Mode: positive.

{"spectrumId": "S1", "precMz": 1139.6525, "precursorCharge": "1+", "collisionEnergy": 35, "MZ": [1081.565,1121.684,1121.079,1010.645], "intensity": [1000,326,37,36], "assignment": ["C56H82KN8O11+ (C4H10 lost)","","",""]}
ID: [M+K]+ of C60H92N8O11; probably Aureobasidin A, CCC(C)C1NC(=O)C2CCCN2C(=O)C(Cc2ccccc2)N(C)C(=O)C(Cc2ccccc2)NC(=O)C(C(C)C)N(C)C(=O)C(C(C)CC)OC(=O)C(C(C)(C)O)N(C)C(=O)C(CC(C)C)NC(=O)C(C(C)C)N(C)C1=O or a near isomer. Another ion of the same compound would help confirm this. Confidence 0.76. RT 2856 s.

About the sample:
Source given for the study: Brassica oleracea var. capitata
Acquired on: LTQ-FT (Thermo Fisher Scientific)
This injection: organism: Brassica oleracea var. capitata; cultivar: Kanpachi; tissue: leaf
Study: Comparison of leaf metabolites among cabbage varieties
